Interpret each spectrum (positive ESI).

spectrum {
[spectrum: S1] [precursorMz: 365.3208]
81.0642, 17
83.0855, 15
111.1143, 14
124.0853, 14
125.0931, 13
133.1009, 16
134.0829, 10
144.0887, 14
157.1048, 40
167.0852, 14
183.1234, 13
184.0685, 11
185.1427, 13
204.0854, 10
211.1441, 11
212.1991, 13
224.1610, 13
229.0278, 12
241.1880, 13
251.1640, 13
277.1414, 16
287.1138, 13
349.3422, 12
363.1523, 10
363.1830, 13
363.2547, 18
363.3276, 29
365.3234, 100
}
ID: Small ions: 133.1009 C10H13+, 83.0855 C6H11+. Retention time: 741 s.

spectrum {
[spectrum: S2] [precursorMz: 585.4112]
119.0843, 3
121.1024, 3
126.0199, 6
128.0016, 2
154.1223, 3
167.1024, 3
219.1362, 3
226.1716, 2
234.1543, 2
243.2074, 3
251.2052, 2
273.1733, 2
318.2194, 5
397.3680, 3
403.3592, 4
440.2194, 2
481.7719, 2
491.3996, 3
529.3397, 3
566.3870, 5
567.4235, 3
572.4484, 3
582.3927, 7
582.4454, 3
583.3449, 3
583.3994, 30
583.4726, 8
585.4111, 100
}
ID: Small ions: 154.1223 C9H16NO+, 119.0843 C9H11+. Retention time: 646 s.

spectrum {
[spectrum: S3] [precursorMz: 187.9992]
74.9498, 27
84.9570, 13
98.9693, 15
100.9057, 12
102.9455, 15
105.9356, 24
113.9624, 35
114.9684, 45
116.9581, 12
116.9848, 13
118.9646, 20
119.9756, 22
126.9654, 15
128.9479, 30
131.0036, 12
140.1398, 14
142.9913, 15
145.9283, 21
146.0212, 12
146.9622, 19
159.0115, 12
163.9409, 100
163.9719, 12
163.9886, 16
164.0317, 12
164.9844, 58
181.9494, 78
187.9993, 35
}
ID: Reads as inorganic or metal-containing ion. Confidence 0.65. Retention time: 898 s.

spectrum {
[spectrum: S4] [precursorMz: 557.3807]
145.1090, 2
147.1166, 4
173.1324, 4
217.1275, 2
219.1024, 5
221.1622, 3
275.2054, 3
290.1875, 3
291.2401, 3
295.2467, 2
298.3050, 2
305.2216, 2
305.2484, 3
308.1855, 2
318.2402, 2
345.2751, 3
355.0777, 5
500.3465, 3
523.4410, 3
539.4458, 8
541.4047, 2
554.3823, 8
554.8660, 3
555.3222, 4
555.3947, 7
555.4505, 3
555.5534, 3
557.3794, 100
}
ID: Small ions: 173.1324 C13H17+, 147.1166 C11H15+. Retention time: 681 s.

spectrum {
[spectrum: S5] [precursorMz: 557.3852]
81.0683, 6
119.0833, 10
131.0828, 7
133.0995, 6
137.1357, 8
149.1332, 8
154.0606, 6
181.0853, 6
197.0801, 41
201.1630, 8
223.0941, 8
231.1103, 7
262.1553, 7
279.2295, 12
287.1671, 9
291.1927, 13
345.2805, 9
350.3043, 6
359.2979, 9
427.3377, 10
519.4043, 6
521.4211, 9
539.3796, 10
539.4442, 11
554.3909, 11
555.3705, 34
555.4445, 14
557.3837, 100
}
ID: Best ion formula, uncertain: C34H53O6+. Retention time: 658 s.

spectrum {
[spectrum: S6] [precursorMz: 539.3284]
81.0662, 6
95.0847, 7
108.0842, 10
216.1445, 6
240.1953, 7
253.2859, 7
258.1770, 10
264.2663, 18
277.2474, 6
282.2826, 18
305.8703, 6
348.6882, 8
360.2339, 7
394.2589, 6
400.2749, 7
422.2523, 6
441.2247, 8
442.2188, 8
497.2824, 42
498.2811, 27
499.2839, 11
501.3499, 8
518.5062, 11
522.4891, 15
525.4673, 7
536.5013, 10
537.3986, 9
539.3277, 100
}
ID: Small ions: 95.0847 C7H11+. Retention time: 748 s.

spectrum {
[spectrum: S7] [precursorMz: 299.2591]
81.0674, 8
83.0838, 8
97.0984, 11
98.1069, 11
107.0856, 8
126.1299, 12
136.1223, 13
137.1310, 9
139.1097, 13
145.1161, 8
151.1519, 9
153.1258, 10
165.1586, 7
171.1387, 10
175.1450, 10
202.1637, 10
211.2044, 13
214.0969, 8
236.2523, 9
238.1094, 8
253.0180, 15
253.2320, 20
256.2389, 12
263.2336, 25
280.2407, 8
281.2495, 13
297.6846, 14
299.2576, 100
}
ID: Best ion formula, uncertain: C18H35O3+. Retention time: 637 s.

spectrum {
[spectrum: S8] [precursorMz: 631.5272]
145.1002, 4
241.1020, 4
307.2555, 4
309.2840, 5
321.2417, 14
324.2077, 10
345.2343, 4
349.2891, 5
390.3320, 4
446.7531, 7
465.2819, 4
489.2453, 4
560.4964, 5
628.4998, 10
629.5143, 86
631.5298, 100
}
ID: Best ion formula, uncertain: C40H71O5+. This scan alone may not settle the call. Retention time: 864 s.

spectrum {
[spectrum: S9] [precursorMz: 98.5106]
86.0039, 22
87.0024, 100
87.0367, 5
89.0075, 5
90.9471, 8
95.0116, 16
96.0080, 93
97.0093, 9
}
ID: Unassigned. Retention time: 890 s.

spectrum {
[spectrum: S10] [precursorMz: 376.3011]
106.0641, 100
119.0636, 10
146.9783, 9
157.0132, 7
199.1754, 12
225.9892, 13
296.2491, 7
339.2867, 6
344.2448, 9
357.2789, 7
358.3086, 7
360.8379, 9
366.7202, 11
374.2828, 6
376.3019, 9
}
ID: Tentative formulas, best first: C27H38N+ (score 0.25, explains 30%). Small ions: 106.0641 C7H8N+. Retention time: 782 s.

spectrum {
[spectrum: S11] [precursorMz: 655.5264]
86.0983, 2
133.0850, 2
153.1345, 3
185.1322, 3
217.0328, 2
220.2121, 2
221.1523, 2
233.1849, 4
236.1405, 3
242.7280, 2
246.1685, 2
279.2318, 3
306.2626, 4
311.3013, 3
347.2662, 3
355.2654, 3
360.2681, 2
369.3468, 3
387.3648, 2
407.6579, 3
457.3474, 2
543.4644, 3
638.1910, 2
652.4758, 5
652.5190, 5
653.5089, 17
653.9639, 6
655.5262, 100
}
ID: No annotation. Retention time: 753 s.

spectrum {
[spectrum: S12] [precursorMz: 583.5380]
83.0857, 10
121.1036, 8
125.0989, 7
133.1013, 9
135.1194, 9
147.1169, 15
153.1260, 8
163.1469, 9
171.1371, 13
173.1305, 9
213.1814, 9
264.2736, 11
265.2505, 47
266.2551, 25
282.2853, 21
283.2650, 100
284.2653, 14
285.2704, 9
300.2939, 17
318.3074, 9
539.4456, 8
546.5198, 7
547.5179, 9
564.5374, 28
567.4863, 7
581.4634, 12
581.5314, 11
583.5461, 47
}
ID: Small ions: 163.1469 C12H19+, 147.1169 C11H15+, 133.1013 C10H13+, 83.0857 C6H11+. Retention time: 804 s.

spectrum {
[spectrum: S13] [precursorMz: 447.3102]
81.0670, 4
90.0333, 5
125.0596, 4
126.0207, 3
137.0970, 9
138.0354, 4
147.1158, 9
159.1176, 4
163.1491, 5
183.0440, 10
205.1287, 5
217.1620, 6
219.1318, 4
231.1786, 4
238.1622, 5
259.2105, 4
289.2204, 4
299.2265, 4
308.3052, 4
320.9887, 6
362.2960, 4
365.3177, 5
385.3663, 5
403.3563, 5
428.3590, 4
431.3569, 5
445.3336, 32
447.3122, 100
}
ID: Small ions: 147.1158 C11H15+, 125.0596 C7H9O2+, 90.0333 C6H4N+. Retention time: 655 s.

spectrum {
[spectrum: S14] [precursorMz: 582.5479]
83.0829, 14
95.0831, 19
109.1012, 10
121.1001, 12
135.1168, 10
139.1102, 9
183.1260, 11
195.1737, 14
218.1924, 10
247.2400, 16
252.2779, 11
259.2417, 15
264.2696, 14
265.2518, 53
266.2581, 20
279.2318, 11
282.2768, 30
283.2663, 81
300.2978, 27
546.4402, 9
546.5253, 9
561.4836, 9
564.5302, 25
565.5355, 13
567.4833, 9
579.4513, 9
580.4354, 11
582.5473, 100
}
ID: Mass differences fit 2 H2O to 546.5253. Small ions: 135.1168 C10H15+, 121.1001 C9H13+, 109.1012 C8H13+. Retention time: 806 s.

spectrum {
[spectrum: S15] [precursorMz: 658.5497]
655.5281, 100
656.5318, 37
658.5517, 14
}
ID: Best ion formula, uncertain: C46H73S+. What was isolated is the M+1 isotope of that ion. Retention time: 858 s.

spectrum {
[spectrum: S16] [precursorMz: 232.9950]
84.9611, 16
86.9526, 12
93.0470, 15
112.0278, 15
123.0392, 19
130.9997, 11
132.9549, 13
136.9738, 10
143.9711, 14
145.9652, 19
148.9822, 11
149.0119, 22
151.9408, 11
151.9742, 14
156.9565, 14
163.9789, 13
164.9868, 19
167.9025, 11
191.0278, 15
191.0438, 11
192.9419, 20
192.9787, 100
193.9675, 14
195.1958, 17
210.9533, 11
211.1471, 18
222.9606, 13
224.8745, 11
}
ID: Reads as inorganic or metal-containing ion. Confidence 0.65. Retention time: 901 s.

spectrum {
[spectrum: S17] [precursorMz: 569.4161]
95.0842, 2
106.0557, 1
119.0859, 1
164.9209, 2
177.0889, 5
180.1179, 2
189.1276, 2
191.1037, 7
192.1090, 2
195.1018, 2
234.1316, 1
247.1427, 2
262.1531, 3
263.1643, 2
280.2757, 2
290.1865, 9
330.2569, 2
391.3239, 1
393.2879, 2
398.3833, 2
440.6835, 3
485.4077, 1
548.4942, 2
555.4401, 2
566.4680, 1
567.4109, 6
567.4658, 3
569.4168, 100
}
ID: Small ions: 119.0859 C9H11+, 95.0842 C7H11+. Retention time: 748 s.

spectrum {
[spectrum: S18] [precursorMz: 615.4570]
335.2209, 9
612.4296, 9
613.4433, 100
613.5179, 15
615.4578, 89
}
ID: Best ion formula, uncertain: C36H64NaO6+. This scan alone may not settle the call. Retention time: 678 s.

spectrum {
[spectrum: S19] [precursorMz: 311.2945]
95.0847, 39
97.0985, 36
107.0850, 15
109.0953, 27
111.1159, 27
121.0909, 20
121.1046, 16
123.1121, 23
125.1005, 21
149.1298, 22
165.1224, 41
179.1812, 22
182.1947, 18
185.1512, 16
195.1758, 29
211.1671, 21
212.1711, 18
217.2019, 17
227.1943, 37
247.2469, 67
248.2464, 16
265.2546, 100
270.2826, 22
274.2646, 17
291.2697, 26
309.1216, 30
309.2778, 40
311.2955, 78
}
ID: Small ions: 111.1159 C8H15+, 107.0850 C8H11+, 95.0847 C7H11+. Retention time: 645 s.

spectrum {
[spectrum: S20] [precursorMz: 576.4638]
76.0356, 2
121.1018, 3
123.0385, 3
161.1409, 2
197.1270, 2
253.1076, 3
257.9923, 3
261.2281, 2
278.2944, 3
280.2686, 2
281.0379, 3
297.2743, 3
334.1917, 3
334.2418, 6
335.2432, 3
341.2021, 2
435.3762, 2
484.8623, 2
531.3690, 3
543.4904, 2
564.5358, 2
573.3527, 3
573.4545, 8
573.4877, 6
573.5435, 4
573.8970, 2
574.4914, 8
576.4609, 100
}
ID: Best ion formula, uncertain: C33H63NNaO5+. This ion alone may not settle the call. Retention time: 807 s.

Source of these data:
Source: Mus musculus
MS platform: maXis
Method: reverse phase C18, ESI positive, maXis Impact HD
Extract: ethanol-water (9:1)
Genotype: Cd8a knockout
Health: NASH, obesity, CD8KO
Time: 6 months
Antibiotics: none
Material: feces
Treatment: high-fat diet
Strain: C57Bl/6
Study: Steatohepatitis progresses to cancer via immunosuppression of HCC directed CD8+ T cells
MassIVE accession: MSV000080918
